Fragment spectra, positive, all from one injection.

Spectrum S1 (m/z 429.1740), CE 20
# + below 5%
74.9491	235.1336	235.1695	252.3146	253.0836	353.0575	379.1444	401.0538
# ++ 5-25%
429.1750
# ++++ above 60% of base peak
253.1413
Neutral losses: C6H8O6 to 253.1413. Ranked ion formulas (unconfirmed): C18H30NaO10+, score 0.11.

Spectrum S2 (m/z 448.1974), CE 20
# + below 5%
75.8758	87.9349	93.0705	149.0235 [C8H5O3+]	152.1572	196.8896	201.1283	201.1640 [C15H21+]	213.8221	219.1744 [C15H23O+]	227.1440 [C16H19O+]	244.9383	253.0443	257.7532	272.1284 [C16H18NO3+]	274.7287	311.1557	380.8756	419.0079	421.3634
# +++ 25-60%
272.1652 [C17H22NO2+]
# ++++ above 60% of base peak
448.1974 [C23H30NO8+ precursor]
Best ion formula, uncertain: C23H30NO8+.

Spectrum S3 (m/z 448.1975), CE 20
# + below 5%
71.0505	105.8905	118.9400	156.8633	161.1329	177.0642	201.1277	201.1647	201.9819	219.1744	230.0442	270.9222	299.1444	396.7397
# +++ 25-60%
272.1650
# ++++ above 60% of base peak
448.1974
Neutral losses: C6H8O6 to 272.1650. Ranked ion formulas (unconfirmed): C23H30NO8+, score 0.67. If C23H30NO8+: main product ions: 272.1650 C17H22NO2+, 230.0442 C12H8NO4+, 219.1744 C15H23O+, 201.1647 C15H21+, 201.1277 C14H17O+, 161.1329 C12H17+.

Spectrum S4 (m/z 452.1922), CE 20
# + below 5%
277.0529	319.0630
# ++ 5-25%
178.2194	452.1923 [C22H30NO9+ precursor]
# ++++ above 60% of base peak
276.1598 [C16H22NO3+]
Best ion formula, uncertain: C22H30NO9+. This scan alone may not settle the call.

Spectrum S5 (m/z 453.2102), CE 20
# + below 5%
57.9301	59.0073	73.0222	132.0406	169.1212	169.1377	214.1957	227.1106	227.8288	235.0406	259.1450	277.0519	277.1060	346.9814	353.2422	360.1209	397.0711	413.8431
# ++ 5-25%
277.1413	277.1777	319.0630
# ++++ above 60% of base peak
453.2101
Composition C18H38KO10+; not identified further. Another ion of the same compound would help confirm this.

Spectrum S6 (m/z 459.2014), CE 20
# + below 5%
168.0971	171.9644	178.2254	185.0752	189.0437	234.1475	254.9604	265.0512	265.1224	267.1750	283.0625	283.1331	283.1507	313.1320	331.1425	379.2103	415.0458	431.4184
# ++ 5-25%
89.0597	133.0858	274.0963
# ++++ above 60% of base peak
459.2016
Small ions: 133.0858 C6H13O3+, 89.0597 C4H9O2+. Often a marker: 133.0858 (polyethylene glycol unit), 89.0597 (polyethylene glycol unit); isomers are possible.

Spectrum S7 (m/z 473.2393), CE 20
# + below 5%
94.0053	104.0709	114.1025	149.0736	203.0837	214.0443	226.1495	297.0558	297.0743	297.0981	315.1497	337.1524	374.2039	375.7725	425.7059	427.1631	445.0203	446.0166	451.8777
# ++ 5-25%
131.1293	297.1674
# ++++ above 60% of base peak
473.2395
Small ions: 131.1293 C5H15N4+, 114.1025 C5H12N3+, 104.0709 C4H10NO2+.

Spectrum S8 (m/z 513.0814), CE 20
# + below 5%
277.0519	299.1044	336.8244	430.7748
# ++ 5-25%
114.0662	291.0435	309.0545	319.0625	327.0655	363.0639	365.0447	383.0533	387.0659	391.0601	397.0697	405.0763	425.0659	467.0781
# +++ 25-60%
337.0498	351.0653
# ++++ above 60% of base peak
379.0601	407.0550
Neutral losses: C6H8O6 to 337.0498. Small ions: 114.0662 C4H8N3O+.

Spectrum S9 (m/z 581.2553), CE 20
# + below 5%
62.8889	114.0665	155.8489	199.8084	312.8635	440.3324	451.7930	454.0793	511.8952	515.9421	554.8519	556.4218	561.4184
# +++ 25-60%
581.2574 [C27H42NaO12+ precursor]
# ++++ above 60% of base peak
405.2249 [C21H34NaO6+]
Best ion formula, uncertain: C27H42NaO12+. This scan alone may not settle the call.

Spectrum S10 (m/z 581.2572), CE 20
# + below 5%
65.0651	109.0267	157.9476	263.0444	300.1161	311.9269	351.7683	376.0670	449.4080	533.6940	555.8143	573.0000
# +++ 25-60%
581.2576 [C27H42NaO12+ precursor]
# ++++ above 60% of base peak
405.2257 [C21H34NaO6+]
Best ion formula, uncertain: C27H42NaO12+.

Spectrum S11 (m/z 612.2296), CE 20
# + below 5%
75.9410	109.0111	176.0710	184.8945	204.8766	249.3104	257.1246	289.2087	312.0794	316.2756	351.3145	366.6640	393.8674	437.3482	453.2010	485.0912
# ++ 5-25%
189.0554 [C11H9O3+]
# +++ 25-60%
436.1971 [C22H30NO8+]
# ++++ above 60% of base peak
274.1442 [C16H20NO3+]	450.1763 [C22H28NO9+]	612.2296 [C28H38NO14+ precursor]
Ion C28H38NO14+, likely [M+H]+ of C28H37NO14; structure open.

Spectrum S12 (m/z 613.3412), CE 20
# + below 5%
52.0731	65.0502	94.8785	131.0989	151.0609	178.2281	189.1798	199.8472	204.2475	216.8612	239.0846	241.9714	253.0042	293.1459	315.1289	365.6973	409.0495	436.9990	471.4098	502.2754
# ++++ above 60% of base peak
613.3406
Best ion formula, uncertain: C26H54NaO14+. Another ion of the same compound would help confirm this.

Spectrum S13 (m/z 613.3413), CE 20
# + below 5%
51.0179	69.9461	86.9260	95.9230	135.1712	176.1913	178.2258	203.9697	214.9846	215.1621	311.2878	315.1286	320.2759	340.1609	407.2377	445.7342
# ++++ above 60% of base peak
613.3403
Best ion formula, uncertain: C26H54NaO14+. Another ion of the same compound would help confirm this.

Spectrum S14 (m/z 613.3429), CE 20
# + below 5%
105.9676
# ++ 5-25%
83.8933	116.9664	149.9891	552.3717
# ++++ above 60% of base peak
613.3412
Best ion formula, uncertain: C26H54NaO14+. Another ion of the same compound would help confirm this.

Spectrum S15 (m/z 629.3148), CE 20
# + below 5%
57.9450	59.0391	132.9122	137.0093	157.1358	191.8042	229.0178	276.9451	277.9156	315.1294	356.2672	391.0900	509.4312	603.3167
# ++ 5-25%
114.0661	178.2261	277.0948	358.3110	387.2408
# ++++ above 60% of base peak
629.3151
Best ion formula, uncertain: C26H54KO14+. Another ion of the same compound would help confirm this.

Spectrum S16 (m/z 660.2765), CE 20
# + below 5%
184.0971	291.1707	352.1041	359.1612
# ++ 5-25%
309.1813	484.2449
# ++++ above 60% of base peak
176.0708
Neutral losses: C6H8O6 to 484.2449. Ranked ion formulas (unconfirmed): C32H42N3O12+, score 0.10.

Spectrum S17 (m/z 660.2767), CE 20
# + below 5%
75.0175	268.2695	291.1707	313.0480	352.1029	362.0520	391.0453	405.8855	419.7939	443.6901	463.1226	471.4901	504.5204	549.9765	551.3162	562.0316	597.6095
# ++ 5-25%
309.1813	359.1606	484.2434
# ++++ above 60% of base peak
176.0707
Neutral losses: C6H8O6 to 484.2434. Ranked ion formulas (unconfirmed): C32H42N3O12+, score 0.14.

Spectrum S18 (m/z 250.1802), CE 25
# + below 5%
84.9597	88.1112	164.9814	170.2140	171.0329	183.0242	184.0281	189.9713	194.1258	214.9577
# ++ 5-25%
55.0543 [C4H7+]	142.0177	160.0277	189.0431	199.0241	209.0485	227.0205	227.0341	227.0591	245.0698	250.1796 [C15H24NO2+ precursor]
# ++++ above 60% of base peak
58.0653 [C3H8N+]
Best ion formula, uncertain: C15H24NO2+.
Ranked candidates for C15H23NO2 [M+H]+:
  N,O-Desmethyltramadol, CN(C)CC1CCCCC1(O)c1cccc(O)c1: 41%
  COc1cccc(C2(O)CCCC2CN(C)C)c1: 4%
  something else: 55%

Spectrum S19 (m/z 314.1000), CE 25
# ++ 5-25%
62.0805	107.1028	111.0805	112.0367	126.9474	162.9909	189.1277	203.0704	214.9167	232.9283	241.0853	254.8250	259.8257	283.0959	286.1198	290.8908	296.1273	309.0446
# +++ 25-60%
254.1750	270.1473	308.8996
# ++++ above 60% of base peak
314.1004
Small ions: 111.0805 C7H11O+.

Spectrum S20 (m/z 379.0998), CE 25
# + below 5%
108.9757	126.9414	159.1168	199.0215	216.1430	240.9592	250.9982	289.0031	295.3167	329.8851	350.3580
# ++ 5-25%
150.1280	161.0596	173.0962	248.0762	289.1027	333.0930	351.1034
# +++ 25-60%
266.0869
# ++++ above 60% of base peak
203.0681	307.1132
Best ion formula, uncertain: C16H20NaO9+.

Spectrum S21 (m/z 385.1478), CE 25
# + below 5%
109.0648	160.0427	191.1050	199.0213	214.9184	232.9287	269.1254	297.1017	325.0966	333.8315	385.1484 [C16H26NaO9+ precursor]
# ++ 5-25%
209.0812 [C11H13O4+]	217.0322 [C6H10NaO7+]
# ++++ above 60% of base peak
209.1153 [C10H18NaO3+]
Ion C16H26NaO9+, likely [M+Na]+ of C16H26O9; structure open. This scan alone may not settle the call.

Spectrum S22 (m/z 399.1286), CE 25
# + below 5%
85.1015	109.0647	111.0441	129.0548	141.0179	205.0859	223.1438
# ++ 5-25%
223.1306
# +++ 25-60%
223.0964 [C12H15O4+]
# ++++ above 60% of base peak
95.0493 [C6H7O+]
Ion C18H23O10+, likely [M+H]+ of C18H22O10; structure open.

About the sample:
Organism listed for the study: Homo sapiens
Dataset: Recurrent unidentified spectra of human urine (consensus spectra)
